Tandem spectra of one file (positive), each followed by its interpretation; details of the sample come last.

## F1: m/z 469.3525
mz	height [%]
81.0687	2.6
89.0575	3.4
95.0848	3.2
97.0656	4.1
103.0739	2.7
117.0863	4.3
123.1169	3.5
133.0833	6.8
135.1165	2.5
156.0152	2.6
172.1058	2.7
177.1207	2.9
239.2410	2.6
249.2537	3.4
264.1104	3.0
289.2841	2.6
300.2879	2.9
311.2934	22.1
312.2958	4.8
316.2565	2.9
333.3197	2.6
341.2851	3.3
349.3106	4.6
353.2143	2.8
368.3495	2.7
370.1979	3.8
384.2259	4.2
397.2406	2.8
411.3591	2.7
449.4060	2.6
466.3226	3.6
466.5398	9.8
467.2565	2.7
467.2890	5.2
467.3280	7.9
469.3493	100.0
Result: Tentative composition C27H49O6+. A better scan would help confirm this. It comes off at 7.9 min.

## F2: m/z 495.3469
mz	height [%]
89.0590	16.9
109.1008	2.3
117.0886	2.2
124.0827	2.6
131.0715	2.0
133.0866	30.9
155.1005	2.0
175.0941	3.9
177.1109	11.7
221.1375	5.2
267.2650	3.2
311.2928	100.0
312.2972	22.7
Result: Fragments with one fitting formula: 133.0866 C6H13O3+, 89.0590 C4H9O2+. Often a marker: 133.0866 (polyethylene glycol unit), 89.0590 (polyethylene glycol unit); isomers are possible. It comes off at 7.9 min.

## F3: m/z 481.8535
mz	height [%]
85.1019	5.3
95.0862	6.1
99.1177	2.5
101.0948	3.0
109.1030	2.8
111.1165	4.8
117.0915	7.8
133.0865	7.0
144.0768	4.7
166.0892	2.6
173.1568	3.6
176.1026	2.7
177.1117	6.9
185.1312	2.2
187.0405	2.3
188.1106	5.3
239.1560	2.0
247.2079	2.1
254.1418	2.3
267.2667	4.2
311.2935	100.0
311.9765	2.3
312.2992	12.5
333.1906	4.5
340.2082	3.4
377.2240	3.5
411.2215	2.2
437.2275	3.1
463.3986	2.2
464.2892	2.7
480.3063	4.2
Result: Fragments with one fitting formula: 133.0865 C6H13O3+, 117.0915 C6H13O2+, 95.0862 C7H11+, 85.1019 C6H13+. It comes off at 7.9 min.

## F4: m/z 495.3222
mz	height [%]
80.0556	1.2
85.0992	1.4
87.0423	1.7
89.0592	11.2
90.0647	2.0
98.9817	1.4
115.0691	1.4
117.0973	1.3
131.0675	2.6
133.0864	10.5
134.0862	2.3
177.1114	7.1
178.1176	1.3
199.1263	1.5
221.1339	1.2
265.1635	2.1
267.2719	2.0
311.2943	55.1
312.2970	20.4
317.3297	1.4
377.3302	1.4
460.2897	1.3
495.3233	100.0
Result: Fragments with one fitting formula: 133.0864 C6H13O3+, 89.0592 C4H9O2+. Often a marker: 133.0864 (polyethylene glycol unit), 89.0592 (polyethylene glycol unit); isomers are possible. It comes off at 8.0 min.

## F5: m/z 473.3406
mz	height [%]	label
83.0835	4.1
85.0995	2.5
87.0433	6.2	C4H7O2+
89.0596	16.8
123.1160	2.5
133.0840	26.0
134.0864	2.9
137.1321	4.1	C10H17+
155.1019	3.3
175.0959	2.5
177.1126	16.9
221.1361	3.6
267.2682	3.6
311.2938	100.0	C20H39O2+
312.2983	22.1
313.2946	2.2
Result: [M+Na]+ of C31H46O2; a weak lead is Phylloquinone, CC(=CCC1=C(C)C(=O)c2ccccc2C1=O)CCCC(C)CCCC(C)CCCC(C)C or something close to it. A better scan would help confirm this. It comes off at 8.0 min.
Chance of each structure for C31H46O2 [M+Na]+: Phylloquinone, CC(=CCC1=C(C)C(=O)c2ccccc2C1=O)CCCC(C)CCCC(C)CCCC(C)C (0.51); not listed (0.49)

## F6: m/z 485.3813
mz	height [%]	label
85.0995	1.6
89.0604	4.4
95.0847	3.0	C7H11+
97.0996	1.5
107.0711	1.0
110.0999	1.0
117.0914	1.1
133.0874	1.8
137.1348	1.6
144.0756	1.1
164.1528	1.1
166.0960	2.1
173.1533	1.5
177.1097	2.1
188.1103	1.7
232.1261	1.0
241.1619	1.3
251.1535	1.1
267.2631	2.6
309.1360	1.0
311.2942	47.9	C20H39O2+
312.2959	6.4
313.3022	1.4
365.7562	1.2
377.2115	1.4
421.2398	1.0
464.2795	1.1
465.4982	1.1
483.3479	1.1
485.3820	100.0	precursor
Result: Tentative composition C28H53O6+. A better scan would help confirm this. It comes off at 8.0 min.
Chance of each structure for C28H52O6 [M+H]+: C=C(C)C(=O)OCCOCCOCCOC(=O)CCCCCCCCCCCCCCCCC (0.15); not listed (0.85)

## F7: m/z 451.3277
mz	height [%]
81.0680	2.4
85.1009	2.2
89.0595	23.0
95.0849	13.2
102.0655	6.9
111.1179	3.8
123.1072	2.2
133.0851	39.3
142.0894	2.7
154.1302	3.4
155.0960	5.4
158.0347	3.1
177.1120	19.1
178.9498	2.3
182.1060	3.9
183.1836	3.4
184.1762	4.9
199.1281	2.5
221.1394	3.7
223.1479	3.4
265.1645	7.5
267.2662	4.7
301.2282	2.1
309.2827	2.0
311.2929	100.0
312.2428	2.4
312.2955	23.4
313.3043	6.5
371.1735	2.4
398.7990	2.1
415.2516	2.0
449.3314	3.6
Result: Formula candidates: C23H47O8+ (56% of fragment height). Fragments with one fitting formula: 102.0655 C3H8N3O+, 95.0849 C7H11+, 89.0595 C4H9O2+. Often a marker: 89.0595 (polyethylene glycol unit); isomers are possible. It comes off at 8.0 min.

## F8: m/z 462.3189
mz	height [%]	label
83.0870	5.8
85.1047	12.8
89.0598	22.9
95.0846	5.1	C7H11+
97.1018	5.3	C7H13+
99.1183	4.9
109.0984	5.5
133.0904	7.9
135.0998	5.1
137.1322	7.9	C10H17+
149.1300	5.8
166.0878	10.7
169.1911	6.8
177.1036	4.7
183.1942	4.1
232.1352	4.5
239.1451	8.3
240.1566	10.7
267.2715	8.8
267.2946	8.3
269.2878	4.5
288.0683	6.4
310.1107	4.3
311.1501	4.9
311.2945	100.0	C20H39O2+
312.2981	30.4
329.6989	6.2
348.1638	4.9
377.2097	4.3
403.3626	7.1
414.2035	5.3
443.2652	5.3
460.2750	4.1
Result: Tentative composition C27H44NO5+. A better scan would help confirm this. It comes off at 8.0 min.
Chance of each structure for C27H40O5 [M+NH4]+: Nummularogenin, CC1CCC2(OC1)OC1CC3C4CCC5CC(O)C(=O)CC5(C)C4CC(=O)C3(C)C1C2C (0.07); CC1CCC2(OC1)OC1CC3C4CCC5CC(O)CCC5(C)C4C(=O)C(=O)C3(C)C1C2C (0.06); Kammogenin, CC1CCC2(OC1)OC1CC3C4CC=C5CC(O)C(O)CC5(C)C4CC(=O)C3(C)C1C2C (0.05); CC1COC2(OC3CC4C5CCC6CC(O)CCC6(C)C5CC(=O)C4(C)C3C2C)C(=O)C1 (0.03); not listed (0.79)

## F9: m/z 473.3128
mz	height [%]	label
83.0854	7.9	C6H11+
87.0449	7.3
89.0598	24.1	C4H9O2+
97.0987	3.0
98.9852	2.7
115.0737	7.5
116.9919	3.5
118.0894	4.4
127.1474	2.7
133.0851	12.0	C6H13O3+
137.1317	3.5
155.0178	3.0
155.1009	3.4
164.0723	2.8
168.1061	3.4
175.1344	5.1
177.1124	12.2	C8H17O4+
199.1329	3.7
210.1175	3.7
221.1437	8.4
243.1435	2.7
265.1696	3.2
268.2683	4.7
283.2619	3.4
305.1708	2.9
309.1915	2.7
311.1933	3.4
311.2935	100.0	C20H39O2+
312.2642	3.9
312.2982	24.7
313.2982	9.4
354.7679	2.9
457.2836	3.1
470.8118	4.6
471.3342	10.3
473.3107	90.7	precursor
Result: Tentative composition C25H45O8+. A better scan would help confirm this. It comes off at 8.0 min.

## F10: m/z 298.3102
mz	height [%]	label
98.1033	1.7
161.1294	1.8
217.2281	2.1
238.2543	3.7
256.2639	80.1	C16H34NO+ loss of C3H6
257.2647	12.8
258.2277	1.8
258.2747	1.7
281.2534	2.1
298.3111	100.0	precursor
Result: Likely formula C19H39NO ([M+H]+, ion C19H40NO+). A better scan would help confirm this. It comes off at 8.0 min.
Chance of each structure for C19H39NO [M+H]+: Hexadecanoic acid propylamide, CCCCCCCCCCCCCCCC(=O)NCCC (0.26); Palmitoylisopropylamide, CCCCCCCCCCCCCCCC(=O)NC(C)C (0.06); not listed (0.68)

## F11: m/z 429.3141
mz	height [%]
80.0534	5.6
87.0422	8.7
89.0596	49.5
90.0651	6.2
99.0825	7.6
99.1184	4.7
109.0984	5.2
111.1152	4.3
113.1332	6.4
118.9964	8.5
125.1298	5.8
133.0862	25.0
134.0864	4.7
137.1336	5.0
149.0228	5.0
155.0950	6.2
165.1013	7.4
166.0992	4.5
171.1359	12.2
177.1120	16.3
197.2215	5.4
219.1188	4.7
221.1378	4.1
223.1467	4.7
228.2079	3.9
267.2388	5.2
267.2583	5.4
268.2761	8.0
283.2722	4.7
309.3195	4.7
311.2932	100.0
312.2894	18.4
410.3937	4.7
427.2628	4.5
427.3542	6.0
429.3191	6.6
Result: Tentative composition C26H41N2O3+. A better scan would help confirm this. It comes off at 8.0 min.

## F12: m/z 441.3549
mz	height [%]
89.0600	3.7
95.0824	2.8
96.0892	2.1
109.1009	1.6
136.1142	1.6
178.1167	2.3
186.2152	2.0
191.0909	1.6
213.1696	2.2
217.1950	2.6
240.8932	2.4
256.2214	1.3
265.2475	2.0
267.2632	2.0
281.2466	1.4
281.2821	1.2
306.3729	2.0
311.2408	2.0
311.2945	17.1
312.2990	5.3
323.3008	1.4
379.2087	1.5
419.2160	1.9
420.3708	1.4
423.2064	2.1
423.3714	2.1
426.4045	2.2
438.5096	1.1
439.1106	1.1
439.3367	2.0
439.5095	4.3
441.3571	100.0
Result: Tentative composition C26H49O5+. A better scan would help confirm this. It comes off at 8.0 min.

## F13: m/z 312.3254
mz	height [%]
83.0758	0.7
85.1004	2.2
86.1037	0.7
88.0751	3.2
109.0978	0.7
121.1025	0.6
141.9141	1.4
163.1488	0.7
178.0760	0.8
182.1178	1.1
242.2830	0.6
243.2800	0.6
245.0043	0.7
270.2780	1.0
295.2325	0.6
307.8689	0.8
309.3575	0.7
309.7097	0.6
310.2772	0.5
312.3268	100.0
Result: Tentative composition C20H42NO+. It comes off at 8.1 min.

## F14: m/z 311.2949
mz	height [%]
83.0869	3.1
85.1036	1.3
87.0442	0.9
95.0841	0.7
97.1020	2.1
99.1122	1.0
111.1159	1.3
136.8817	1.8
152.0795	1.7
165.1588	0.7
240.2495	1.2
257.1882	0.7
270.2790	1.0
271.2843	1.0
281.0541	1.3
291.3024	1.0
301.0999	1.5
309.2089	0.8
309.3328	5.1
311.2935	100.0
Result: Likely formula C20H38O2 ([M+H]+, ion C20H39O2+). It comes off at 8.1 min.

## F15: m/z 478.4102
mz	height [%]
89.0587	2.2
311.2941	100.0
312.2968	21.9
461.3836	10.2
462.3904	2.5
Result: The ion is C26H56NO6+. Some main peaks are unassigned, so the spectrum may be mixed. It comes off at 8.2 min.

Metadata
Organism or sample type: Homo sapiens
Mass spectrometer: maXis impact HD
Preparation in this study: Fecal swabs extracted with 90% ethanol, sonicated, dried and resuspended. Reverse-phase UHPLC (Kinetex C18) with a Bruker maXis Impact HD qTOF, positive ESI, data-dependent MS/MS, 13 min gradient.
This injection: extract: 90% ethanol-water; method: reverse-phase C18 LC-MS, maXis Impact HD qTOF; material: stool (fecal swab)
Dataset: American Gut Phase 1 - Metabolomics
Tags: human, stool, fecal, metabolome
